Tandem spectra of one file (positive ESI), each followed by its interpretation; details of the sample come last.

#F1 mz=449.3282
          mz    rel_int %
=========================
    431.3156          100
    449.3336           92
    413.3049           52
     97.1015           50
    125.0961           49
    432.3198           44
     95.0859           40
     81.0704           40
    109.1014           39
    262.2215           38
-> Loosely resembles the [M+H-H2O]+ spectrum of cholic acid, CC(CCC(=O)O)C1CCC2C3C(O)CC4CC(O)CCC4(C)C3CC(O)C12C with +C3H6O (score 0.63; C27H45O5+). Low-mass fragments fit 109.1014 C8H13+, 97.1015 C7H13+, 95.0859 C7H11+, 81.0704 C6H9+. It comes off at 304 s.

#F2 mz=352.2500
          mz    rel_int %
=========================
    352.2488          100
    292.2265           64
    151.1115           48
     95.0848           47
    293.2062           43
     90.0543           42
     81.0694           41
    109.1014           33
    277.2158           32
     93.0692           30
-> Tentatively the lipid FA 18:3;O amide of glycine (C20H33NO4, [M+H]+). It comes off at 304 s.
Peak assignments: 81.0694 C6H9+ | 90.0543 C3H8NO2+ | 93.0692 C7H9+ | 95.0848 C7H11+ | 109.1014 C8H13+ | 151.1115 C10H15O+ | 277.2158 C18H29O2+ (loss of C2H5NO2) | 292.2265 C18H30NO2+ (loss of C2H4O2) | 352.2488 C20H34NO4+ precursor

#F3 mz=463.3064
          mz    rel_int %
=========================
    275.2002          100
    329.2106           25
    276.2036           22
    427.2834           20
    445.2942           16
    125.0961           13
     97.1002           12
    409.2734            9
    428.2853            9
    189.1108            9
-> Ion formula probably C27H43O6+. It comes off at 304 s.
Peak assignments: 275.2002 C18H27O2+ (loss of C9H16O4) | 329.2106 C21H29O3+ (loss of C6H14O3) | 409.2734 C27H37O3+ (loss of 3 H2O) | 427.2834 C27H39O4+ (loss of 2 H2O) | 445.2942 C27H41O5+ (loss of H2O)

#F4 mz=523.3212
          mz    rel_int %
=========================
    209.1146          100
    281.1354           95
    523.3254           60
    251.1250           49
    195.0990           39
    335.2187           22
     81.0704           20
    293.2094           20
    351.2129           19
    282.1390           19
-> Ion formula probably C27H48NaO8+. This scan alone may not settle the call. It comes off at 305 s.
Peak assignments: 81.0704 C6H9+ | 195.0990 C9H16NaO3+ | 209.1146 C10H18NaO3+ | 251.1250 C12H20NaO4+ | 281.1354 C13H22NaO5+ | 293.2094 C16H30NaO3+ | 335.2187 C18H32NaO4+ (loss of C9H16O4) | 523.3254 C27H48NaO8+ precursor

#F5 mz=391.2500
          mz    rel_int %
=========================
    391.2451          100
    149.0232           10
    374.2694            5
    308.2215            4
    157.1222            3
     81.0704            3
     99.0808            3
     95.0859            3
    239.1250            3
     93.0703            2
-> Low-mass fragments fit 99.0808 C6H11O+, 95.0859 C7H11+, 93.0703 C7H9+, 81.0704 C6H9+. It comes off at 305 s.

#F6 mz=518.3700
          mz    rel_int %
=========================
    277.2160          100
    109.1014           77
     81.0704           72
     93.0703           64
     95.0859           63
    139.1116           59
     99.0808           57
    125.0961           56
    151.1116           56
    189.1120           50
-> Candidate ion formulas, none certain: C27H52NO8+ (score 0.33, explains 96%). Low-mass fragments fit 109.1014 C8H13+, 99.0808 C6H11O+, 95.0859 C7H11+, 93.0703 C7H9+, 81.0704 C6H9+. It comes off at 306 s.

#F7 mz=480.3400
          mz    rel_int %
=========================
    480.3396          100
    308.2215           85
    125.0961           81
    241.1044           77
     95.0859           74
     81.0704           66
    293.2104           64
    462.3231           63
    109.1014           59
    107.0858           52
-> Low-mass fragments fit 109.1014 C8H13+, 107.0858 C8H11+, 95.0859 C7H11+, 81.0704 C6H9+. It comes off at 306 s.

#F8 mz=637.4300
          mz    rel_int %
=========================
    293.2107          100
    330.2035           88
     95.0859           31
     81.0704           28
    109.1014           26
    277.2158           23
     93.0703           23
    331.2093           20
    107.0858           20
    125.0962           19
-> Ion formula probably C36H61O9+. It comes off at 306 s.
Peak assignments: 81.0704 C6H9+ | 93.0703 C7H9+ | 95.0859 C7H11+ | 107.0858 C8H11+ | 109.1014 C8H13+ | 277.2158 C18H29O2+ | 293.2107 C18H29O3+

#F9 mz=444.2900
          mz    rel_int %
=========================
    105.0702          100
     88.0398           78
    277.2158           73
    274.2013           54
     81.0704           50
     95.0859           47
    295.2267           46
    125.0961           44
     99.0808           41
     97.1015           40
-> Low-mass fragments fit 105.0702 C8H9+, 99.0808 C6H11O+, 97.1015 C7H13+, 95.0859 C7H11+, 88.0398 C3H6NO2+, 81.0704 C6H9+. It comes off at 307 s.

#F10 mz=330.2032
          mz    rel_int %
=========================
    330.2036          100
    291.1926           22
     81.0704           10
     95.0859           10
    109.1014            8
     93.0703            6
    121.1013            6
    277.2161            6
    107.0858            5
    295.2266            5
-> Ion formula probably C18H29NNaO3+. Another ion of the same compound would help confirm this. It comes off at 307 s.
Peak assignments: 81.0704 C6H9+ | 93.0703 C7H9+ | 95.0859 C7H11+ | 107.0858 C8H11+ | 109.1014 C8H13+ | 277.2161 C18H29O2+ (loss of NNaO) | 291.1926 C16H28NaO3+ (loss of C2HN) | 330.2036 C18H29NNaO3+ precursor

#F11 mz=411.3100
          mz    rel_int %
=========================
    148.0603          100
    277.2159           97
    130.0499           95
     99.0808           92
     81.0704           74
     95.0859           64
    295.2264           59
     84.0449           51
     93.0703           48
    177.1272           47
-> Low-mass fragments fit 130.0499 C5H8NO3+, 99.0808 C6H11O+, 95.0859 C7H11+, 93.0703 C7H9+, 84.0449 C4H6NO+, 81.0704 C6H9+. Possible markers: 84.0449 (glutamate or glutamine fragment). It comes off at 307 s.

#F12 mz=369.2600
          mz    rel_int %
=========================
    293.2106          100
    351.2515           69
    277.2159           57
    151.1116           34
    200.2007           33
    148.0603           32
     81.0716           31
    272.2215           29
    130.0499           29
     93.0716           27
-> Ion formula probably C19H38NaO5+. Another ion of the same compound would help confirm this. It comes off at 307 s.

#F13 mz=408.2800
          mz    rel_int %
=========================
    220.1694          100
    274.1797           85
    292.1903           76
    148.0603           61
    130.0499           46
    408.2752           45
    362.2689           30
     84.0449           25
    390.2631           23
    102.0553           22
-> Low-mass fragments fit 130.0499 C5H8NO3+, 102.0553 C4H8NO2+, 84.0449 C4H6NO+. Possible markers: 84.0449 (glutamate or glutamine fragment). It comes off at 307 s.

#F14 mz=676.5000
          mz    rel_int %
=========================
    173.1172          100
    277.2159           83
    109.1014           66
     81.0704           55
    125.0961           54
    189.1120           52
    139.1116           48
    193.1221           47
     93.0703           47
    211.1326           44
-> Candidate ion formulas, none certain: C36H70NO10+ (score 0.51, explains 100%). If right, neutral C36H66O10, [M+NH4]+. Under C36H70NO10+: main product ions: 277.2159 C18H29O2+, 211.1326 C12H19O3+, 193.1221 C12H17O2+, 189.1120 C9H17O4+, 173.1172 C9H17O3+, 139.1116 C9H15O+, 109.1014 C8H13+, 93.0703 C7H9+, 81.0704 C6H9+. It comes off at 308 s.

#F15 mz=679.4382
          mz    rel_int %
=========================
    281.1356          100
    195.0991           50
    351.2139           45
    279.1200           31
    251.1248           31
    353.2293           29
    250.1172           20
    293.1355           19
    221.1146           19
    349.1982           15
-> Candidate ion formulas, none certain: C36H64NaO10+ (score 0.35, explains 97%). It comes off at 309 s.

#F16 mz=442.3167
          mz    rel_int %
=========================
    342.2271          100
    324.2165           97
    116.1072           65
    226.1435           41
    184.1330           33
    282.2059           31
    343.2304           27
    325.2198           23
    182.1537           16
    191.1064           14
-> Candidate ion formulas, none certain: C24H44NO6+ (score 0.68, explains 86%). Under C24H44NO6+: fragments: 342.2271 C18H32NO5+, 324.2165 C18H30NO4+, 282.2059 C16H28NO3+, 226.1435 C12H20NO3+, 191.1064 C12H15O2+, 184.1330 C10H18NO2+, 182.1537 C11H20NO+. It comes off at 309 s.

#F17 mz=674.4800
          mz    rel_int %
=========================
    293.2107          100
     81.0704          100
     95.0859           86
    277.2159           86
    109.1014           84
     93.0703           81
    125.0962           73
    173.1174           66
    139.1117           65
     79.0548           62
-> Candidate ion formulas, none certain: C43H64NO5+ (score 0.09, explains 100%). Low-mass fragments fit 173.1174 C9H17O3+, 139.1117 C9H15O+, 109.1014 C8H13+, 95.0859 C7H11+, 93.0703 C7H9+, 81.0704 C6H9+, 79.0548 C6H7+. It comes off at 309 s.

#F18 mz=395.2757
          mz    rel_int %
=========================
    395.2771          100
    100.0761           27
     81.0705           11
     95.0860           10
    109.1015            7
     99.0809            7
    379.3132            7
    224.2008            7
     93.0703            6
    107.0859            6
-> Candidate ion formulas, none certain: C18H39N2O7+ (score 0.13, explains 77%). Low-mass fragments fit 109.1015 C8H13+, 107.0859 C8H11+, 100.0761 C5H10NO+, 99.0809 C6H11O+, 95.0860 C7H11+, 93.0703 C7H9+, 81.0705 C6H9+. It comes off at 310 s.

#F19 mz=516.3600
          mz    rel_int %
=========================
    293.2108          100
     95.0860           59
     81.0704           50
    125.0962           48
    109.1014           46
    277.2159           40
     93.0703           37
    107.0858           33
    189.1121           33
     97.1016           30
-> Low-mass fragments fit 109.1014 C8H13+, 107.0858 C8H11+, 97.1016 C7H13+, 95.0860 C7H11+, 93.0703 C7H9+, 81.0704 C6H9+. It comes off at 310 s.

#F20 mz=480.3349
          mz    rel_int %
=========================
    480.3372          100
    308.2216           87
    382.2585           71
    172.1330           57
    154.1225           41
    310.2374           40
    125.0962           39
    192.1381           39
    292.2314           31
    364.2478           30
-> Not annotated. It comes off at 312 s.

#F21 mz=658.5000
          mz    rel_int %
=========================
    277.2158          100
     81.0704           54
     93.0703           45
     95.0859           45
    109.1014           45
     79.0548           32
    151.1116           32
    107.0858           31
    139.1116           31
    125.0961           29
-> Low-mass fragments fit 109.1014 C8H13+, 107.0858 C8H11+, 95.0859 C7H11+, 93.0703 C7H9+, 81.0704 C6H9+, 79.0548 C6H7+. It comes off at 312 s.

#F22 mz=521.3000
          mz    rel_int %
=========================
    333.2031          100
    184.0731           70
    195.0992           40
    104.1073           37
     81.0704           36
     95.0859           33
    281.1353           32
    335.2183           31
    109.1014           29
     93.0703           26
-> Low-mass fragments fit 109.1014 C8H13+, 104.1073 C5H14NO+, 95.0859 C7H11+, 93.0703 C7H9+, 81.0704 C6H9+. Possible markers: 104.1073 (choline). It comes off at 312 s.

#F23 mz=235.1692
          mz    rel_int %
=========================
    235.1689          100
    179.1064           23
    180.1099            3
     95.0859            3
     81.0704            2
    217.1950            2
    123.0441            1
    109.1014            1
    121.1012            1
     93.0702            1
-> Likely 3,5-Ditert-butyl-4-hydroxybenzaldehyde, CC(C)(C)c1cc(C=O)cc(C(C)(C)C)c1O (C15H22O2, [M+H]+). It comes off at 313 s.
Peak assignments: 81.0704 C6H9+ (loss of C9H14O2) | 93.0702 C7H9+ (loss of C8H14O2) | 95.0859 C7H11+ (loss of C8H12O2) | 109.1014 C8H13+ (loss of C7H10O2) | 123.0441 C7H7O2+ (loss of C8H16) | 179.1064 C11H15O2+ (piece *c1cc(C=O)cc(C(C)(C)C)c1O) | 235.1689 C15H23O2+ precursor
Candidates for C15H22O2 [M+H]+, with the chance of each: 0.87 3,5-Ditert-butyl-4-hydroxybenzaldehyde, CC(C)(C)c1cc(C=O)cc(C(C)(C)C)c1O | 0.05 3,5-Di-tert-butylsalicylaldehyde, CC(C)(C)c1cc(C=O)c(O)c(C(C)(C)C)c1 | 0.08 none of these

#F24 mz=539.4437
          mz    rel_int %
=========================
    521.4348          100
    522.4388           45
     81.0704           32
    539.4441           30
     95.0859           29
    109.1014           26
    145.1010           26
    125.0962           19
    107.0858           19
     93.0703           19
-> Ion formula probably C36H59O3+. It comes off at 313 s.
Peak assignments: 81.0704 C6H9+ | 93.0703 C7H9+ | 95.0859 C7H11+ | 107.0858 C8H11+ | 109.1014 C8H13+ | 145.1010 C11H13+ | 521.4348 C36H57O2+ (loss of H2O) | 539.4441 C36H59O3+ precursor

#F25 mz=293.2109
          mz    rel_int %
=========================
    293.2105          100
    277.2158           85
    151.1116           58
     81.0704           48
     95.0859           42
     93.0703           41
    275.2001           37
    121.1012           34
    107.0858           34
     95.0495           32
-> Ion formula C18H29O3+; adduct and structure open. Class: Fatty Acyls. It comes off at 313 s.
Peak assignments: 81.0704 C6H9+ | 93.0703 C7H9+ | 95.0495 C6H7O+ (loss of C12H22O2) | 95.0859 C7H11+ (loss of C11H18O3) | 107.0858 C8H11+ (loss of C10H18O3) | 151.1116 C10H15O+ (loss of C8H14O2) | 275.2001 C18H27O2+ (loss of H2O) | 293.2105 C18H29O3+ precursor

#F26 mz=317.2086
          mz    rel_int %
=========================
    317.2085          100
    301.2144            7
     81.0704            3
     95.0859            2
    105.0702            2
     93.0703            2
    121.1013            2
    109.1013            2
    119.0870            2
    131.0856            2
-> Ion formula probably C18H30NaO3+. It comes off at 313 s.
Peak assignments: 81.0704 C6H9+ | 93.0703 C7H9+ | 95.0859 C7H11+ | 105.0702 C8H9+ | 109.1013 C8H13+ | 131.0856 C10H11+ (loss of C8H19NaO3) | 317.2085 C18H30NaO3+ precursor

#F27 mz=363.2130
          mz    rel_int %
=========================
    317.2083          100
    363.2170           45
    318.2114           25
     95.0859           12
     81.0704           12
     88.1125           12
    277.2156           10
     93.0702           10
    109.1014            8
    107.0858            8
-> Ion formula probably C19H32NaO5+. Another ion of the same compound would help confirm this. It comes off at 313 s.
Peak assignments: 81.0704 C6H9+ | 93.0702 C7H9+ | 95.0859 C7H11+ | 107.0858 C8H11+ | 109.1014 C8H13+ | 277.2156 C18H29O2+ (loss of CH3NaO3) | 317.2083 C18H30NaO3+ (loss of CH2O2) | 363.2170 C19H32NaO5+ precursor

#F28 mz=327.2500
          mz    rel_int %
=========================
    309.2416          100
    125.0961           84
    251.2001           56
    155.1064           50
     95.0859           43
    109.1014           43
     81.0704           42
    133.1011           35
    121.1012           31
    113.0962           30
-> Low-mass fragments fit 113.0962 C7H13O+, 109.1014 C8H13+, 95.0859 C7H11+, 81.0704 C6H9+. It comes off at 313 s.

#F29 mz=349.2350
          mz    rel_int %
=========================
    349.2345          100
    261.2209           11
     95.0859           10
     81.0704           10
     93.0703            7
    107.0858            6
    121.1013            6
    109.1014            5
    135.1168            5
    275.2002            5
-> Ion formula probably C19H34NaO4+. Another ion of the same compound would help confirm this. It comes off at 314 s.
Peak assignments: 81.0704 C6H9+ | 93.0703 C7H9+ | 95.0859 C7H11+ | 107.0858 C8H11+ | 109.1014 C8H13+ | 135.1168 C10H15+ | 261.2209 C18H29O+ (loss of CH5NaO3) | 275.2002 C18H27O2+ (loss of CH7NaO2) | 349.2345 C19H34NaO4+ precursor

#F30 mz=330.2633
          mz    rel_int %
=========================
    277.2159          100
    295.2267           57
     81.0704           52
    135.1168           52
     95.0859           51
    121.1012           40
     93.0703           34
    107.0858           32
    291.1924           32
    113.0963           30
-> Tentatively CCCCCC1OC1CC1OC1CCCCCCCC(=O)O or a related isomer (C18H32O4, [M+NH4]+). It comes off at 314 s.
Peak assignments: 81.0704 C6H9+ | 93.0703 C7H9+ | 95.0859 C7H11+ | 107.0858 C8H11+ | 113.0963 C7H13O+ | 135.1168 C10H15+ (loss of C8H21NO4) | 277.2159 C18H29O2+ (loss of 2 H2O + NH3) | 295.2267 C18H31O3+ (loss of H2O + NH3)
Candidates for C18H32O4 [M+NH4]+, with the chance of each: 0.41 CCCCCC1OC1CC1OC1CCCCCCCC(=O)O | 0.59 none of these

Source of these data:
Organism listed for the study: Homo sapiens
Mass spectrometer: Q Exactive
Preparation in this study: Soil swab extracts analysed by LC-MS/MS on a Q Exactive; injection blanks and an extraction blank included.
Health: post rupture
Treatment: corpse decomposition
Material: soil beneath corpse left hip
Time: 14 days since placement
Setting: pine forest
Study: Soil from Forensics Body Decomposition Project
